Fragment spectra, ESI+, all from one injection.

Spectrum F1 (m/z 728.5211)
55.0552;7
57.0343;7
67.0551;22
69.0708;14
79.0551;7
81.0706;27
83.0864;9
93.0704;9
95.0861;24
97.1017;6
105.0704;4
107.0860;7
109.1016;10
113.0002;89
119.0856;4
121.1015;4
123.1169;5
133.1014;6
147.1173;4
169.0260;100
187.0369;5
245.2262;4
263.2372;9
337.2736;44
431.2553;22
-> Best ion formula, uncertain: C40H75NO8P+. Energy setting: 27.5.
Peak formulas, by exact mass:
- 55.0552 C4H7+
- 57.0343 C3H5O+
- 67.0551 C5H7+
- 69.0708 C5H9+
- 79.0551 C6H7+
- 81.0706 C6H9+
- 83.0864 C6H11+
- 93.0704 C7H9+
- 95.0861 C7H11+
- 97.1017 C7H13+
- 107.0860 C8H11+
- 109.1016 C8H13+
- 113.0002 CH6O4P+
- 121.1015 C9H13+
- 123.1169 C9H15+
- 133.1014 C10H13+
- 147.1173 C11H15+
- 169.0260 C4H10O5P+
- 187.0369 C4H12O6P+
- 263.2372 C18H31O+
- 337.2736 C21H37O3+
- 431.2553 C22H40O6P+

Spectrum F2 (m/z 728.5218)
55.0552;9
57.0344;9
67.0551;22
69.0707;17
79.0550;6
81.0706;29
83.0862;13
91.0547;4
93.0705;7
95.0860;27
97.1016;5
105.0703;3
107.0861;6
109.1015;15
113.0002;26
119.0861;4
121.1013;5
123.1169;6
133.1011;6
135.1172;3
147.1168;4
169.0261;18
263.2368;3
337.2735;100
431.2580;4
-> Best ion formula, uncertain: C40H75NO8P+. Energy setting: 27.5.
Peak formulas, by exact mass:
- 55.0552 C4H7+
- 57.0344 C3H5O+
- 67.0551 C5H7+
- 69.0707 C5H9+
- 79.0550 C6H7+
- 81.0706 C6H9+
- 83.0862 C6H11+
- 93.0705 C7H9+
- 95.0860 C7H11+
- 97.1016 C7H13+
- 107.0861 C8H11+
- 109.1015 C8H13+
- 113.0002 CH6O4P+
- 119.0861 C9H11+
- 121.1013 C9H13+
- 123.1169 C9H15+
- 133.1011 C10H13+
- 147.1168 C11H15+
- 169.0261 C4H10O5P+
- 337.2735 C21H37O3+

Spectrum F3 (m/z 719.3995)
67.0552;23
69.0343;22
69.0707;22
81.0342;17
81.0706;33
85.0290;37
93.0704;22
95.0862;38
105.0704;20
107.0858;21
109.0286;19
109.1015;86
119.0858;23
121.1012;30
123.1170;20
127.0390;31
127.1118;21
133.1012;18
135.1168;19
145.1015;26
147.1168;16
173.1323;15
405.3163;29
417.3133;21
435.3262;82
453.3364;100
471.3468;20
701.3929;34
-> Best ion formula, uncertain: C39H59O12+. Energy setting: 27.5.
Peak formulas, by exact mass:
- 67.0552 C5H7+
- 69.0343 C4H5O+
- 69.0707 C5H9+
- 81.0342 C5H5O+
- 81.0706 C6H9+
- 85.0290 C4H5O2+
- 93.0704 C7H9+
- 95.0862 C7H11+
- 105.0704 C8H9+
- 107.0858 C8H11+
- 109.0286 C6H5O2+
- 109.1015 C8H13+
- 119.0858 C9H11+
- 121.1012 C9H13+
- 123.1170 C9H15+
- 127.0390 C6H7O3+
- 127.1118 C8H15O+
- 133.1012 C10H13+
- 135.1168 C10H15+
- 145.1015 C11H13+
- 147.1168 C11H15+
- 173.1323 C13H17+
- 405.3163 C29H41O+
- 435.3262 C30H43O2+
- 453.3364 C30H45O3+
- 471.3468 C30H47O4+
- 701.3929 C39H57O11+ loss of H2O

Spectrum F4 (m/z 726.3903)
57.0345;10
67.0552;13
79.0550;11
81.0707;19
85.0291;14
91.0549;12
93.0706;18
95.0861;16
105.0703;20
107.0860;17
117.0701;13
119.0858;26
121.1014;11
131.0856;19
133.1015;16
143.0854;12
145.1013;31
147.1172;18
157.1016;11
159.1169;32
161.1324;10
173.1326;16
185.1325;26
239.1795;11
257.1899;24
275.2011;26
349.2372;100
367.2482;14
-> Formula candidates: C33H60NO16+, score 0.80. Top candidate: [M+NH4]+ of C33H56O16. Under C33H60NO16+: assigned ions: 367.2482 C21H35O5+, 349.2372 C21H33O4+, 275.2011 C18H27O2+, 257.1899 C18H25O+, 239.1795 C18H23+, 185.1325 C14H17+, 173.1326 C13H17+, 161.1324 C12H17+, 159.1169 C12H15+, 157.1016 C12H13+, 147.1172 C11H15+, 145.1013 C11H13+, 143.0854 C11H11+, 133.1015 C10H13+, 131.0856 C10H11+, 121.1014 C9H13+, 119.0858 C9H11+, 117.0701 C9H9+, 107.0860 C8H11+, 105.0703 C8H9+, 95.0861 C7H11+, 93.0706 C7H9+, 91.0549 C7H7+, 85.0291 C4H5O2+, 81.0707 C6H9+, 79.0550 C6H7+, 67.0552 C5H7+, 57.0345 C3H5O+. Energy setting: 27.5.

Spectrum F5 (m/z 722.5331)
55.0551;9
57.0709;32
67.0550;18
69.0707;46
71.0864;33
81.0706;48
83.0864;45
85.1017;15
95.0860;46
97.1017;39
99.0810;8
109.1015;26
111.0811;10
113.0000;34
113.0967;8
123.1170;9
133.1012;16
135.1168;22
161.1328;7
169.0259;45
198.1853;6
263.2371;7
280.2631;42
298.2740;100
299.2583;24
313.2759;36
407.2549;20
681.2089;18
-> Best ion formula, uncertain: C38H77NO9P+. Energy setting: 27.5.
Peak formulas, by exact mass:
- 55.0551 C4H7+
- 57.0709 C4H9+
- 67.0550 C5H7+
- 69.0707 C5H9+
- 71.0864 C5H11+
- 81.0706 C6H9+
- 83.0864 C6H11+
- 85.1017 C6H13+
- 95.0860 C7H11+
- 97.1017 C7H13+
- 99.0810 C6H11O+
- 109.1015 C8H13+
- 111.0811 C7H11O+
- 113.0000 CH6O4P+
- 113.0967 C7H13O+
- 123.1170 C9H15+
- 133.1012 C10H13+
- 135.1168 C10H15+
- 161.1328 C12H17+
- 169.0259 C4H10O5P+
- 198.1853 C12H24NO+
- 263.2371 C18H31O+
- 280.2631 C18H34NO+
- 298.2740 C18H36NO2+
- 299.2583 C18H35O3+
- 313.2759 C22H35N+•

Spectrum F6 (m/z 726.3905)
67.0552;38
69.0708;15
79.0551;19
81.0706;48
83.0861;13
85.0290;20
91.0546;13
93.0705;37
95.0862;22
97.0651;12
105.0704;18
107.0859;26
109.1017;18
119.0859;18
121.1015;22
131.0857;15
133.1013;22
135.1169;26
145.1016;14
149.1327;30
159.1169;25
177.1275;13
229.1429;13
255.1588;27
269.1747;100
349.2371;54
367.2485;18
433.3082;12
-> Best ion formula, uncertain: C33H60NO16+. Energy setting: 27.5.
Peak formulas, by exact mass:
- 67.0552 C5H7+
- 69.0708 C5H9+
- 79.0551 C6H7+
- 81.0706 C6H9+
- 83.0861 C6H11+
- 85.0290 C4H5O2+
- 91.0546 C7H7+
- 93.0705 C7H9+
- 95.0862 C7H11+
- 97.0651 C6H9O+
- 105.0704 C8H9+
- 107.0859 C8H11+
- 109.1017 C8H13+
- 119.0859 C9H11+
- 121.1015 C9H13+
- 131.0857 C10H11+
- 133.1013 C10H13+
- 135.1169 C10H15+
- 145.1016 C11H13+
- 149.1327 C11H17+
- 159.1169 C12H15+
- 177.1275 C12H17O+
- 229.1429 C12H21O4+
- 255.1588 C14H23O4+
- 269.1747 C15H25O4+
- 349.2371 C21H33O4+
- 367.2485 C21H35O5+

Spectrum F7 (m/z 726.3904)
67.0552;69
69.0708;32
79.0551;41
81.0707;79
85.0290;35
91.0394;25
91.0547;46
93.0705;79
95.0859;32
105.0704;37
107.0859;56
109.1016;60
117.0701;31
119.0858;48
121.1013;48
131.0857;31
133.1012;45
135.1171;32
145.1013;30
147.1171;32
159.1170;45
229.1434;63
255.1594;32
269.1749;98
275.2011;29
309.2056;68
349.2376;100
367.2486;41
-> Fragments with one fitting formula: 159.1170 C12H15+, 147.1171 C11H15+, 145.1013 C11H13+, 135.1171 C10H15+, 133.1012 C10H13+, 131.0857 C10H11+, 121.1013 C9H13+, 119.0858 C9H11+, 117.0701 C9H9+, 109.1016 C8H13+, 107.0859 C8H11+, 105.0704 C8H9+, 95.0859 C7H11+, 93.0705 C7H9+, 91.0547 C7H7+, 91.0394 C3H7O3+, 85.0290 C4H5O2+. Energy setting: 27.5.

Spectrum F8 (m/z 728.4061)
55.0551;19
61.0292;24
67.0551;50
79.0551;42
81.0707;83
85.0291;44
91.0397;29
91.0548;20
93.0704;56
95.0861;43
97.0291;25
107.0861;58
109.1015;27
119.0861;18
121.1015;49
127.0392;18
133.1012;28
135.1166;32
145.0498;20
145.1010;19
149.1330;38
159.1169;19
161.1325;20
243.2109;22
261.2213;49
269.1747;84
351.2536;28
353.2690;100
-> Fragments with one fitting formula: 161.1325 C12H17+, 159.1169 C12H15+, 149.1330 C11H17+, 145.1010 C11H13+, 145.0498 C6H9O4+, 135.1166 C10H15+, 133.1012 C10H13+, 127.0392 C6H7O3+, 121.1015 C9H13+, 119.0861 C9H11+, 109.1015 C8H13+, 107.0861 C8H11+, 97.0291 C5H5O2+, 95.0861 C7H11+, 93.0704 C7H9+, 91.0548 C7H7+, 85.0291 C4H5O2+. Energy setting: 27.5.

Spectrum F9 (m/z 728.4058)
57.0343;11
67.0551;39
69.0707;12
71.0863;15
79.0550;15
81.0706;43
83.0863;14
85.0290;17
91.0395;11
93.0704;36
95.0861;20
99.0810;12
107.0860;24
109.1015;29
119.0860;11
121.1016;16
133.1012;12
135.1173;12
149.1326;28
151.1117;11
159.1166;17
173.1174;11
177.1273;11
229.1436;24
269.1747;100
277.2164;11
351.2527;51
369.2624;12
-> Formula candidates: C33H62NO16+, score 0.55. Top candidate: [M+NH4]+ of C33H58O16. Under C33H62NO16+: assigned ions: 351.2527 C21H35O4+, 277.2164 C18H29O2+, 269.1747 C15H25O4+, 229.1436 C12H21O4+, 177.1273 C12H17O+, 173.1174 C9H17O3+, 159.1166 C12H15+, 151.1117 C10H15O+, 149.1326 C11H17+, 135.1173 C10H15+, 133.1012 C10H13+, 121.1016 C9H13+, 119.0860 C9H11+, 109.1015 C8H13+, 107.0860 C8H11+, 99.0810 C6H11O+, 95.0861 C7H11+, 93.0704 C7H9+, 91.0395 C3H7O3+, 85.0290 C4H5O2+, 83.0863 C6H11+, 81.0706 C6H9+, 79.0550 C6H7+, 71.0863 C5H11+, 69.0707 C5H9+, 67.0551 C5H7+, 57.0343 C3H5O+. Energy setting: 27.5.

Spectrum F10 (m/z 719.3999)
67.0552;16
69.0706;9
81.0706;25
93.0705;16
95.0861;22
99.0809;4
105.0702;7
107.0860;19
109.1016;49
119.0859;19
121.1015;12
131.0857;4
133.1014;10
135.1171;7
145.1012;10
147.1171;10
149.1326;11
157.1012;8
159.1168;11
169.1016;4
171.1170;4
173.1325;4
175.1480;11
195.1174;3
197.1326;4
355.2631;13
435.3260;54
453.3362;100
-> Best ion formula, uncertain: C39H59O12+. Energy setting: 27.5.
Peak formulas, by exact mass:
- 67.0552 C5H7+
- 69.0706 C5H9+
- 81.0706 C6H9+
- 93.0705 C7H9+
- 95.0861 C7H11+
- 99.0809 C6H11O+
- 105.0702 C8H9+
- 107.0860 C8H11+
- 109.1016 C8H13+
- 119.0859 C9H11+
- 121.1015 C9H13+
- 133.1014 C10H13+
- 135.1171 C10H15+
- 145.1012 C11H13+
- 147.1171 C11H15+
- 149.1326 C11H17+
- 157.1012 C12H13+
- 159.1168 C12H15+
- 169.1016 C13H13+
- 171.1170 C13H15+
- 173.1325 C13H17+
- 175.1480 C13H19+
- 355.2631 C24H35O2+
- 435.3260 C30H43O2+
- 453.3362 C30H45O3+

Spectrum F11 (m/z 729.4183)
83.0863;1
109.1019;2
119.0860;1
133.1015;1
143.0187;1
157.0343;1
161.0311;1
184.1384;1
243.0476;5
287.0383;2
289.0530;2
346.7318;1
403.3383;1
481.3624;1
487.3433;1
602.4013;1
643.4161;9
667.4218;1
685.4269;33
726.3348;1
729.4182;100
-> C39H62NaO11+; most likely C39H62O11 as [M+Na]+. No structure assigned. Energy setting: 27.5.

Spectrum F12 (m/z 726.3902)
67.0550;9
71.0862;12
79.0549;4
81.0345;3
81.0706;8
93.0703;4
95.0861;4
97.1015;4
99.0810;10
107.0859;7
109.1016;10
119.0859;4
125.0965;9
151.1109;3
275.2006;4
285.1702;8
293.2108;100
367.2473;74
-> Formula candidates: C33H60NO16+, score 0.74; C46H52N3O5+, score 0.10. Top candidate: [M+NH4]+ of C33H56O16. Under C33H60NO16+: fragments: 367.2473 C21H35O5+, 293.2108 C18H29O3+, 285.1702 C15H25O5+, 125.0965 C8H13O+, 119.0859 C9H11+, 109.1016 C8H13+, 107.0859 C8H11+, 99.0810 C6H11O+, 81.0706 C6H9+, 71.0862 C5H11+, 67.0550 C5H7+. Energy setting: 27.5.

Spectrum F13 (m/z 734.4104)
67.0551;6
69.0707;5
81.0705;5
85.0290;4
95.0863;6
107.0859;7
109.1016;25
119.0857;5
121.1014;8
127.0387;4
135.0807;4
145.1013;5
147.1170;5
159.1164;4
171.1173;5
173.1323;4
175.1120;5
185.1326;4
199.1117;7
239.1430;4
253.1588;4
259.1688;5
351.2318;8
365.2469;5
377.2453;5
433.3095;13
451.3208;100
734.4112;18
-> C39H60NO12+; most likely C39H56O12 as [M+NH4]+. No structure assigned. Energy setting: 27.5.
Peak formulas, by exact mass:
- 67.0551 C5H7+
- 69.0707 C5H9+
- 81.0705 C6H9+
- 85.0290 C4H5O2+
- 95.0863 C7H11+
- 107.0859 C8H11+
- 109.1016 C8H13+
- 119.0857 C9H11+
- 121.1014 C9H13+
- 145.1013 C11H13+
- 147.1170 C11H15+
- 159.1164 C12H15+
- 171.1173 C13H15+
- 175.1120 C12H15O+
- 185.1326 C14H17+
- 199.1117 C14H15O+
- 259.1688 C17H23O2+
- 351.2318 C24H31O2+
- 365.2469 C25H33O2+
- 433.3095 C30H41O2+
- 451.3208 C30H43O3+
- 734.4112 precursor

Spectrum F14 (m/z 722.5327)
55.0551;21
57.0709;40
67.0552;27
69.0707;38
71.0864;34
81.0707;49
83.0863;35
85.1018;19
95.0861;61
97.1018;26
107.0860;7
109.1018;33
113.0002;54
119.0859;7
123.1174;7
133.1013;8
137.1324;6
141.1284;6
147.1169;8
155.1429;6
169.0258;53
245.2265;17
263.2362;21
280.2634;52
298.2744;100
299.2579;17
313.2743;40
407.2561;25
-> Best ion formula, uncertain: C38H77NO9P+. Energy setting: 27.5.
Peak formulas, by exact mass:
- 55.0551 C4H7+
- 57.0709 C4H9+
- 67.0552 C5H7+
- 69.0707 C5H9+
- 71.0864 C5H11+
- 81.0707 C6H9+
- 83.0863 C6H11+
- 85.1018 C6H13+
- 95.0861 C7H11+
- 97.1018 C7H13+
- 107.0860 C8H11+
- 109.1018 C8H13+
- 113.0002 CH6O4P+
- 119.0859 C9H11+
- 123.1174 C9H15+
- 133.1013 C10H13+
- 137.1324 C10H17+
- 141.1284 C9H17O+
- 147.1169 C11H15+
- 155.1429 C10H19O+
- 169.0258 C4H10O5P+
- 245.2265 C18H29+
- 280.2634 C18H34NO+
- 298.2744 C18H36NO2+
- 299.2579 C18H35O3+
- 313.2743 C19H37O3+
- 407.2561 C20H40O6P+

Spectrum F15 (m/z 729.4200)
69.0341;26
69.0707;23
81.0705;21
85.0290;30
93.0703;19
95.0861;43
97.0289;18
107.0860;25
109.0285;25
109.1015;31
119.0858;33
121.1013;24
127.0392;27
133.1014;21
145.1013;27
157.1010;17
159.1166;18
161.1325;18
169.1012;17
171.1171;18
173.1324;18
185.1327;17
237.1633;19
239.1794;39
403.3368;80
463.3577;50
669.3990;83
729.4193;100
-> Best ion formula, uncertain: C41H61O11+. Energy setting: 27.5.
Peak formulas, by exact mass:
- 69.0341 C4H5O+
- 69.0707 C5H9+
- 81.0705 C6H9+
- 85.0290 C4H5O2+
- 93.0703 C7H9+
- 95.0861 C7H11+
- 97.0289 C5H5O2+
- 107.0860 C8H11+
- 109.0285 C6H5O2+
- 109.1015 C8H13+
- 119.0858 C9H11+
- 121.1013 C9H13+
- 127.0392 C6H7O3+
- 133.1014 C10H13+
- 145.1013 C11H13+
- 157.1010 C12H13+
- 159.1166 C12H15+
- 161.1325 C12H17+
- 169.1012 C13H13+
- 171.1171 C13H15+
- 173.1324 C13H17+
- 185.1327 C14H17+
- 237.1633 C18H21+
- 239.1794 C18H23+
- 403.3368 C30H43+
- 463.3577 C32H47O2+
- 669.3990 C39H57O9+ loss of C2H4O2
- 729.4193 precursor

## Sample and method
Organism listed for the study: Astragalus membranaceus
Instrument: Q Exactive
Dataset: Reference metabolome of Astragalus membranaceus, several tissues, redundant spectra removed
